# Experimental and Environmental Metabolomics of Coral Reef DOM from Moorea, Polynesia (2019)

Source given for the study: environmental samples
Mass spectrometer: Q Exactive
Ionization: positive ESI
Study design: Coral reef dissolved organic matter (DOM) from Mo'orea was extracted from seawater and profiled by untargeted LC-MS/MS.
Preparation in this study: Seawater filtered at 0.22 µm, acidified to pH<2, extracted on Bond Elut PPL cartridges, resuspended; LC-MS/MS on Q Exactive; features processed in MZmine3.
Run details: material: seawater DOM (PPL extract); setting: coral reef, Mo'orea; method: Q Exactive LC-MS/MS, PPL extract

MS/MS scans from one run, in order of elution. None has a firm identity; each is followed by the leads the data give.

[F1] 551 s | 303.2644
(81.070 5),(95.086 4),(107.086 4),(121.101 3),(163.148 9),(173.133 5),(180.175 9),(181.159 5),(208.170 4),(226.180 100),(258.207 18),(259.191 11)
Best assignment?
Tentative composition C16H35N2O3+.
Peaks:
81.070: C6H9+
95.086: C7H11+
107.086: C8H11+
163.148: C12H19+
208.170: C13H22NO+ (C3H13NO2 lost)
226.180: C13H24NO2+ (C3H11NO lost)
258.207: C14H28NO3+ (C2H7N lost)

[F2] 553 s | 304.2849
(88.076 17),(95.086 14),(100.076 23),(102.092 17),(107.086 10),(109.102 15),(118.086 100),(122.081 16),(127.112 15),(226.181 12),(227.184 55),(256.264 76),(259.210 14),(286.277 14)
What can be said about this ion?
Low-mass fragments fit 122.081 C4H12NO3+, 118.086 C5H12NO2+, 102.092 C5H12NO+, 100.076 C5H10NO+, 95.086 C7H11+, 88.076 C4H10NO+.

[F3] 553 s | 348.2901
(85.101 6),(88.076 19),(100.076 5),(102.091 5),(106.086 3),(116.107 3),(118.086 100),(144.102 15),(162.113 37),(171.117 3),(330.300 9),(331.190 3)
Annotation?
Tentative composition C22H38NO2+. This scan alone may not settle the call.
Peaks:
85.101: C6H13+

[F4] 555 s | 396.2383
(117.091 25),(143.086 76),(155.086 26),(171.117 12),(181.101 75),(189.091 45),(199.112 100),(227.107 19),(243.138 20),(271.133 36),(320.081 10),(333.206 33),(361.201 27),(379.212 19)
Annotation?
C21H34NO6+; most likely C21H30O6 as [M+NH4]+. No structure assigned.
Peaks:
117.091: C6H13O2+
143.086: C11H11+
155.086: C12H11+
171.117: C13H15+
181.101: C14H13+
189.091: C12H13O2+
199.112: C14H15O+
333.206: C20H29O4+ (CH5NO2 lost)
361.201: C21H29O5+ (H2O + NH3 lost)
379.212: C21H31O6+ (NH3 lost)

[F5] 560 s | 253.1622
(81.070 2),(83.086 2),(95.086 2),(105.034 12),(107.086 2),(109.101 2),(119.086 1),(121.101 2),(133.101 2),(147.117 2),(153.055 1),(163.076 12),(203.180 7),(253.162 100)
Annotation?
Low-mass fragments fit 147.117 C11H15+, 133.101 C10H13+, 121.101 C9H13+, 119.086 C9H11+, 109.101 C8H13+, 107.086 C8H11+, 95.086 C7H11+, 83.086 C6H11+, 81.070 C6H9+.

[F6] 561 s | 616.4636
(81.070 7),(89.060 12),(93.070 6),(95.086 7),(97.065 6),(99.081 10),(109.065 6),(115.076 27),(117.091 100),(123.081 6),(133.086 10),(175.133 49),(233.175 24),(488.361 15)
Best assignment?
Tentatively PPG (10), CC(O)COC(C)COC(C)COC(C)COC(C)COC(C)COC(C)COC(C)COC(C)COC(C)CO (C30H62O11, [M+NH4]+).
Peaks:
81.070: C6H9+
89.060: C4H9O2+
93.070: C7H9+
95.086: C7H11+
97.065: C6H9O+
99.081: C6H11O+
109.065: C7H9O+
115.076: C6H11O2+
117.091: C6H13O2+
123.081: C8H11O+
133.086: C6H13O3+
175.133: C9H19O3+
233.175: C12H25O4+
Candidates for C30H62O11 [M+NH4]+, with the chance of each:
PPG (10), CC(O)COC(C)COC(C)COC(C)COC(C)COC(C)COC(C)COC(C)COC(C)COC(C)CO: 0.66
CC(O)COC(C)COC(C)COC(C)COC(C)COCC(C)OCC(C)OCC(C)OCC(C)OCC(C)O: 0.07
none of these: 0.27

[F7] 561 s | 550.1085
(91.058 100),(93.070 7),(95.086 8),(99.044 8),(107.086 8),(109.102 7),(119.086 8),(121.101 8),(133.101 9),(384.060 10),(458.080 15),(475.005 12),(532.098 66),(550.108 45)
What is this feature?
Losses from the precursor: H2O to 532.098. Tentative formulas, best first: C17H28NO17S+ 0.60. Under C17H28NO17S+: peaks explained: 532.098 C17H26NO16S+, 458.080 C11H24NO16S+, 384.060 C12H18NO11S+, 133.101 C10H13+, 121.101 C9H13+, 119.086 C9H11+, 109.102 C8H13+, 107.086 C8H11+, 99.044 C5H7O2+, 95.086 C7H11+, 93.070 C7H9+, 91.058 C4H11S+.

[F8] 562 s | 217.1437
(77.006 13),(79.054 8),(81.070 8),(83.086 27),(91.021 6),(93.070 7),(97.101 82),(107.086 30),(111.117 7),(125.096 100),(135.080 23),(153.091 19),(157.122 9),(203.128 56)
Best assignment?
[M+H]+ of C11H20O4, probably Dimethyl azelate, COC(=O)CCCCCCCC(=O)OC.
Peaks:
79.054: C6H7+
81.070: C6H9+
83.086: C6H11+
93.070: C7H9+
97.101: C7H13+
107.086: C8H11+
111.117: C8H15+
125.096: C8H13O+ (C3H8O3 lost)
135.080: C9H11O+ (C2H10O3 lost)
153.091: C9H13O2+ (C2H8O2 lost)
157.122: C9H17O2+ (C2H4O2 lost)
203.128: C10H19O4+ (CH2 lost)
Candidates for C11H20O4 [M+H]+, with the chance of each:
Dimethyl azelate, COC(=O)CCCCCCCC(=O)OC: 0.71
10-Methoxy-10-oxodecanoic acid, COC(=O)CCCCCCCCC(=O)O: 0.04
none of these: 0.25

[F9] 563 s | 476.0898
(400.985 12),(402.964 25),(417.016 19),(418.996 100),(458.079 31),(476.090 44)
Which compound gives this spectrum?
Losses from the precursor: H2O to 458.079, C3H9N to 417.016.

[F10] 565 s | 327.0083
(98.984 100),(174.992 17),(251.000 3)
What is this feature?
Tentative composition C9H19Cl3O4P+.
Candidates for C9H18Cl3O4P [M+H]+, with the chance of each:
Tris(2-chloropropyl) phosphate, CC(Cl)COP(=O)(OCC(C)Cl)OCC(C)Cl: 0.39
Tris(1-chloro-2-propyl)phosphate, CC(CCl)OP(=O)(OC(C)CCl)OC(C)CCl: 0.17
bis(1-chloropropan-2-yl) 2-chloropropyl phosphate, CC(Cl)COP(=O)(OC(C)CCl)OC(C)CCl: 0.06
1-chloropropan-2-yl bis(2-chloropropyl) phosphate, CC(Cl)COP(=O)(OCC(C)Cl)OC(C)CCl: 0.04
Tris(3-chloropropyl) phosphate, O=P(OCCCCl)(OCCCCl)OCCCCl: 0.04
none of these: 0.30

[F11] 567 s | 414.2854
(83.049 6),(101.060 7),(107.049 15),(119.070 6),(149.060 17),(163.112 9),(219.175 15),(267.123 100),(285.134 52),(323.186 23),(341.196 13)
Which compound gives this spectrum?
Ion formula C22H40NO6+; adduct and structure open. Some main peaks are unassigned, so the spectrum may be mixed.

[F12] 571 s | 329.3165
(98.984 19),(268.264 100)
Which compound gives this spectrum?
Tentatively N,N-dimethyl-3-(tetradecanoylamino)propan-1-amine oxide, CCCCCCCCCCCCCC(=O)NCCC[N+](C)(C)[O-] or a related isomer (C19H40N2O2, [M+H]+).
Peaks:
268.264: C17H34NO+ (C2H7NO lost)
Candidates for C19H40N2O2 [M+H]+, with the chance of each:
N,N-dimethyl-3-(tetradecanoylamino)propan-1-amine oxide, CCCCCCCCCCCCCC(=O)NCCC[N+](C)(C)[O-]: 0.57
none of these: 0.43

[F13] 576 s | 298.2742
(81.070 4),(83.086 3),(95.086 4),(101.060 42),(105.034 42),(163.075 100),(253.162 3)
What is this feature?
Ion formula C18H36NO2+; adduct and structure open.

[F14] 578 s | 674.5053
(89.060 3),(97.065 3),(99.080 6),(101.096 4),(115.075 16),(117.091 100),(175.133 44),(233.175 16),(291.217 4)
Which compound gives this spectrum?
[M+NH4]+ of C33H68O12, probably PPG (11), CC(O)COC(C)COC(C)COC(C)COC(C)COC(C)COC(C)COC(C)COC(C)COC(C)COC(C)CO.
Peaks:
99.080: C6H11O+
115.075: C6H11O2+
117.091: C6H13O2+
175.133: C9H19O3+
233.175: C12H25O4+
Candidates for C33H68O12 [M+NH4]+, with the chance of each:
PPG (11), CC(O)COC(C)COC(C)COC(C)COC(C)COC(C)COC(C)COC(C)COC(C)COC(C)COC(C)CO: 0.71
none of these: 0.29

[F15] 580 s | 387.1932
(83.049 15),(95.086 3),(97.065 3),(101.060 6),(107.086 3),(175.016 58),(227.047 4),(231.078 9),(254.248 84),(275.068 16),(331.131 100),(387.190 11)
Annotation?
C21H27N2O5+; most likely C21H26N2O5 as [M+H]+. No structure assigned. Some main peaks are unassigned, so the spectrum may be mixed.

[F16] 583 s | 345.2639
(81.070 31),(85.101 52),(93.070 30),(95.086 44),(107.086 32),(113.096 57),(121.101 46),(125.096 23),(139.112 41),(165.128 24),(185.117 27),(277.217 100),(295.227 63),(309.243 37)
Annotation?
A weak lead: FA 18:1;O3 methyl ester, C19H36O5, [M+H]+.
Peaks:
81.070: C6H9+
85.101: C6H13+
93.070: C7H9+
95.086: C7H11+
107.086: C8H11+
113.096: C7H13O+
121.101: C9H13+
125.096: C8H13O+
139.112: C9H15O+
165.128: C11H17O+
185.117: C10H17O3+
277.217: C18H29O2+ (CH8O3 lost)
295.227: C18H31O3+ (CH6O2 lost)
309.243: C19H33O3+ (2 H2O lost)

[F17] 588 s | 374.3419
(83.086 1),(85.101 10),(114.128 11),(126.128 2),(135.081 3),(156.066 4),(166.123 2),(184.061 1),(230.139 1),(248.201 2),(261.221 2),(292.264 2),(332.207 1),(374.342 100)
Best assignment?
C25H44NO+; most likely C25H43NO as [M+H]+. No structure assigned.
Peaks:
83.086: C6H11+
85.101: C6H13+
114.128: C7H16N+
126.128: C8H16N+
135.081: C9H11O+
166.123: C10H16NO+
248.201: C16H26NO+
261.221: C18H29O+
292.264: C19H34NO+ (C6H10 lost)
374.342: precursor

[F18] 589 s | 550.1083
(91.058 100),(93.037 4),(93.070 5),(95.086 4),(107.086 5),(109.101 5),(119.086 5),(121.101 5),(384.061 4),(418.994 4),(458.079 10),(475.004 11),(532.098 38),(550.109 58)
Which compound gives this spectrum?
Losses from the precursor: H2O to 532.098. Tentative formulas, best first: C17H28NO17S+ 0.16.

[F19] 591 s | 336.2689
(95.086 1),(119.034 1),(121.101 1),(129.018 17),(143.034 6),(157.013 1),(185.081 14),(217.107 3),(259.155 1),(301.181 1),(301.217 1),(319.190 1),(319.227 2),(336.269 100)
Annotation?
Low-mass fragments fit 129.018 C5H5O4+.

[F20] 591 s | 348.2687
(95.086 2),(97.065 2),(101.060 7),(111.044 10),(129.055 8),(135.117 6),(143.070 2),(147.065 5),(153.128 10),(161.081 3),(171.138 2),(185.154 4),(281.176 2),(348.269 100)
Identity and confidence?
Low-mass fragments fit 171.138 C10H19O2+, 147.065 C6H11O4+, 143.070 C7H11O3+, 135.117 C10H15+, 129.055 C6H9O3+, 111.044 C6H7O2+, 101.060 C5H9O2+, 97.065 C6H9O+, 95.086 C7H11+.

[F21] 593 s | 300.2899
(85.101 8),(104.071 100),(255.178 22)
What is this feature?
Tentative formulas, best first: C18H38NO2+ 0.77. If right, neutral C18H37NO2, [M+H]+. Under C18H38NO2+: assigned ions: 104.071 C4H10NO2+, 85.101 C6H13+.

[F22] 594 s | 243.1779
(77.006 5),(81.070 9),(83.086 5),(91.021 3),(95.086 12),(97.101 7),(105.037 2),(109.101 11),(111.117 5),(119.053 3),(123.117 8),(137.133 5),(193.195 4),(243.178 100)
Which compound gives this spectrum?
C14H27OS+; most likely C14H26OS as [M+H]+. No structure assigned.
Peaks:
77.006: C2H5OS+
81.070: C6H9+
83.086: C6H11+
91.021: C3H7OS+
95.086: C7H11+
97.101: C7H13+
105.037: C4H9OS+
109.101: C8H13+
111.117: C8H15+
119.053: C5H11OS+
123.117: C9H15+
137.133: C10H17+
193.195: C14H25+ (H2OS lost)
243.178: precursor

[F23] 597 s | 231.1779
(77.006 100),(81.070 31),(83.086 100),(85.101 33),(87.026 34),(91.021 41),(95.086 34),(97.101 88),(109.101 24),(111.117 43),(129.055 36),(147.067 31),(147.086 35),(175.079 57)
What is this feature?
Low-mass fragments fit 111.117 C8H15+, 97.101 C7H13+, 85.101 C6H13+, 83.086 C6H11+. Tentative formulas, best first: C13H27OS+ 0.42.

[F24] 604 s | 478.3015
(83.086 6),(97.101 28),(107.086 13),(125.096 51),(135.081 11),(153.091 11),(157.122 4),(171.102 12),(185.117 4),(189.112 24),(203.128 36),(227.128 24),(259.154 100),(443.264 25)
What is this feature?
Tentative composition C23H44NO9+.
Peaks:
83.086: C6H11+
97.101: C7H13+
107.086: C8H11+
125.096: C8H13O+
135.081: C9H11O+
153.091: C9H13O2+
171.102: C9H15O3+
189.112: C9H17O4+
203.128: C10H19O4+
227.128: C12H19O4+
259.154: C13H23O5+
443.264: C23H39O8+ (H2O + NH3 lost)

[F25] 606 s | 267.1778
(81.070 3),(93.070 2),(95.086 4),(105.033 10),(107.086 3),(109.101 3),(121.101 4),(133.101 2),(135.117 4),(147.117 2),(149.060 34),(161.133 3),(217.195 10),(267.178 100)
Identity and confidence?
Tentative composition C16H27OS+. This scan alone may not settle the call.

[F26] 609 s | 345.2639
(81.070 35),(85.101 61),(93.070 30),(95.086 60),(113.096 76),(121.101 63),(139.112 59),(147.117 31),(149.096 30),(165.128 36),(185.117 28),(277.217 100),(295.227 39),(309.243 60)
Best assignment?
A weak lead: FA 18:1;O3 methyl ester, C19H36O5, [M+H]+.
Peaks:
81.070: C6H9+
85.101: C6H13+
93.070: C7H9+
95.086: C7H11+
113.096: C7H13O+
121.101: C9H13+
139.112: C9H15O+
147.117: C11H15+
149.096: C10H13O+
165.128: C11H17O+
185.117: C10H17O3+
277.217: C18H29O2+ (CH8O3 lost)
295.227: C18H31O3+ (CH6O2 lost)
309.243: C19H33O3+ (2 H2O lost)

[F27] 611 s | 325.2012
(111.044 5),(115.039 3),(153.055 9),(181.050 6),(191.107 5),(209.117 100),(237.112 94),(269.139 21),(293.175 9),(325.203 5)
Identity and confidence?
C18H29O5+; most likely C18H28O5 as [M+H]+. No structure assigned.
Peaks:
111.044: C6H7O2+
153.055: C8H9O3+
181.050: C9H9O4+
191.107: C12H15O2+
209.117: C12H17O3+
237.112: C13H17O4+ (C5H12O lost)
269.139: C14H21O5+ (C4H8 lost)
293.175: C17H25O4+ (CH4O lost)
325.203: precursor

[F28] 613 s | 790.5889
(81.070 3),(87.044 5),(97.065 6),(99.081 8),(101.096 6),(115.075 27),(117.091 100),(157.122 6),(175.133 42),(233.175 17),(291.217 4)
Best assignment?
[M+NH4]+ of C39H80O14, probably CC(O)COC(C)COC(C)COC(C)COC(C)COC(C)COC(C)COC(C)COC(C)COC(C)COC(C)COC(C)COC(C)CO.
Peaks:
87.044: C4H7O2+
97.065: C6H9O+
99.081: C6H11O+
101.096: C6H13O+
115.075: C6H11O2+
117.091: C6H13O2+
157.122: C9H17O2+
175.133: C9H19O3+
233.175: C12H25O4+
Candidates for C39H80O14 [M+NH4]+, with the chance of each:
CC(O)COC(C)COC(C)COC(C)COC(C)COC(C)COC(C)COC(C)COC(C)COC(C)COC(C)COC(C)COC(C)CO: 0.76
none of these: 0.24

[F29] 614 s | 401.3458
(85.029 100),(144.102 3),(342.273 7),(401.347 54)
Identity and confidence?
Tentative composition C23H46NO4+. What was isolated is the M+1 isotope of that ion.
